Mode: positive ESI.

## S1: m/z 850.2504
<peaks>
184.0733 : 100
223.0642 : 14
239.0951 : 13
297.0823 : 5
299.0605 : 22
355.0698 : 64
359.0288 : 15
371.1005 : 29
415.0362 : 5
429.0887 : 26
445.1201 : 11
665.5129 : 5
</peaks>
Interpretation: Likely siloxane background ion. (p = 0.95). Eluted at 975 s.

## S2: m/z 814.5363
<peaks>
184.0735 : 100
361.2733 : 5 (C23H37O3+)
388.2919 : 5
627.5349 : 98 (C41H71O4+)
631.5652 : 11
675.5271 : 40
</peaks>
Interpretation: Tentative composition C47H77NO8P+. (p = 0.62). Eluted at 1015 s.

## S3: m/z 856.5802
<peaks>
184.0730 : 18
285.2422 : 8 (C17H33O3+)
313.2736 : 56 (C19H37O3+)
341.3046 : 48 (C21H41O3+)
369.3374 : 7
579.5348 : 100 (C37H71O4+)
614.5961 : 5
651.5349 : 13 (C43H71O4+)
</peaks>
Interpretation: Likely the lipid PC 40:6 (C48H84NO8P, [M+Na]+). This ion alone may not settle the call. (p = 0.85). Eluted at 1072 s.

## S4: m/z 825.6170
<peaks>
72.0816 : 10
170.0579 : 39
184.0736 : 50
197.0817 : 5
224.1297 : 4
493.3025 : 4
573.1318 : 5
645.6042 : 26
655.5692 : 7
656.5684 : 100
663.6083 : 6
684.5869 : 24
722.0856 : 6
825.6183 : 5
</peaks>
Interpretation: Tentative composition C47H87NO8P+. The selected precursor is its M+1 isotope peak. Eluted at 1129 s.

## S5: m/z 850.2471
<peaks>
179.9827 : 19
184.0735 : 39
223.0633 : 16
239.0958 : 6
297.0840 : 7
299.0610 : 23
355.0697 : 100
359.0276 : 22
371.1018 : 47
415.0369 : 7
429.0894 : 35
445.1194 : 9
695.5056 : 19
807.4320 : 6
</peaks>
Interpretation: Likely siloxane background ion. (p = 0.95). Eluted at 995 s.

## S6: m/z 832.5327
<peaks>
184.0735 : 100
341.3043 : 24 (C21H41O3+)
355.0708 : 11
657.5083 : 5 (C41H69O6+)
</peaks>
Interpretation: Tentative composition C43H79NO12P+. (p = 0.64). Eluted at 911 s.

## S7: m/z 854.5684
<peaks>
86.0972 : 10 (C5H12N+)
146.9824 : 7 (C2H5NaO4P+)
184.0734 : 100
311.2567 : 5 (C19H35O3+)
341.3071 : 6
577.5193 : 51 (C37H69O4+)
671.5040 : 36 (C45H67O4+)
795.4935 : 35 (C45H73NaO8P+ (C3H9N lost))
854.5692 : 27 (C48H82NNaO8P+ (precursor))
</peaks>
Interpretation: Tentative composition C48H82NNaO8P+. This ion alone may not settle the call. (p = 0.72). Eluted at 1038 s.

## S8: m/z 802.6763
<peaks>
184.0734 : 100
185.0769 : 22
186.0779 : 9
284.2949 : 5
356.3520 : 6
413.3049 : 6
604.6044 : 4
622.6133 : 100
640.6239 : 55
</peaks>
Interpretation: Losses from the precursor: C6H10O5 to 640.6239, C6H12O6 to 622.6133. Eluted at 1111 s.

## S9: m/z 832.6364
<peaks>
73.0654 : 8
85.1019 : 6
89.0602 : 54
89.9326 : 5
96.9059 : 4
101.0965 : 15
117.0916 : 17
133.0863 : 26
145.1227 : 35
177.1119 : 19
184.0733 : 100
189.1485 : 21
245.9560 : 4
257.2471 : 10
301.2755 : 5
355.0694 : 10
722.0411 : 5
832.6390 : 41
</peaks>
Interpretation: Fragments with one fitting formula: 145.1227 C8H17O2+, 101.0965 C6H13O+. Eluted at 703 s.

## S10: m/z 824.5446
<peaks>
95.0853 : 4 (C7H11+)
127.9594 : 5
184.0734 : 100
341.3054 : 7 (C21H41O3+)
649.5176 : 16
695.5050 : 18 (C43H70NO4P+•)
721.9524 : 5
</peaks>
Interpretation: Tentative composition C45H79NO10P+. This scan alone may not settle the call. (p = 0.62). Eluted at 949 s.

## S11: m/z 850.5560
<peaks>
184.0735 : 100
246.0923 : 5
264.2695 : 16
355.0708 : 11
357.0676 : 7 (C22H14O3P+)
574.5563 : 42 (C38H72NO2+)
592.5600 : 31
653.5395 : 16
667.5621 : 49
754.6198 : 19
808.5800 : 13
</peaks>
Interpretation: Tentative composition C47H81NO10P+. This scan alone may not settle the call. (p = 0.68). Eluted at 1051 s.

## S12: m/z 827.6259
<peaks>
184.0733 : 100
185.0769 : 30
186.0784 : 20
264.2686 : 24 (C18H34N+)
265.2728 : 11
617.6055 : 15
627.5354 : 32 (C41H71O4+)
628.6125 : 6
629.6072 : 61 (C39H81O5+)
642.5849 : 10
646.6106 : 4 (C42H80NO3+)
647.6169 : 31
809.6642 : 11
827.6303 : 13 (C46H88N2O8P+ (precursor))
</peaks>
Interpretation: Likely the lipid PC 38:4 (C46H84NO8P, [M+NH4]+). (p = 0.76). Eluted at 1102 s.

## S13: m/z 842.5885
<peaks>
184.0735 : 100
185.0765 : 12
659.5968 : 20 (C43H79O4+)
</peaks>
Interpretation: C46H85NO10P+; most likely C46H84NO10P as [M+H]+. No structure assigned. (p = 0.71). Eluted at 1000 s.

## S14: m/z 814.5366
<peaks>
81.0705 : 4 (C6H9+)
184.0733 : 68
203.1803 : 4
341.3043 : 16 (C21H41O3+)
386.2754 : 6
387.2851 : 6
388.2933 : 7
389.2953 : 5
627.5352 : 54 (C41H71O4+)
631.5649 : 16
673.5179 : 4 (C45H69O4+)
674.5224 : 12
675.5270 : 100
</peaks>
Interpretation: Tentative composition C47H77NO8P+. (p = 0.62). Eluted at 1034 s.

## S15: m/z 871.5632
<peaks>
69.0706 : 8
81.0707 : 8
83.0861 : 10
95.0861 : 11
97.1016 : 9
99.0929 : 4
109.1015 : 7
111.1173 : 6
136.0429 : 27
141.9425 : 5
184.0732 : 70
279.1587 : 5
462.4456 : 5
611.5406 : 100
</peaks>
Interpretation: Fragments with one fitting formula: 109.1015 C8H13+, 97.1016 C7H13+. Eluted at 1019 s.

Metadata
Sample origin: Mus musculus
MS platform: Q Exactive
Material: whole brain
Extract: chloroform lipid extract, 3x diluted
Genotype: wild type
Title: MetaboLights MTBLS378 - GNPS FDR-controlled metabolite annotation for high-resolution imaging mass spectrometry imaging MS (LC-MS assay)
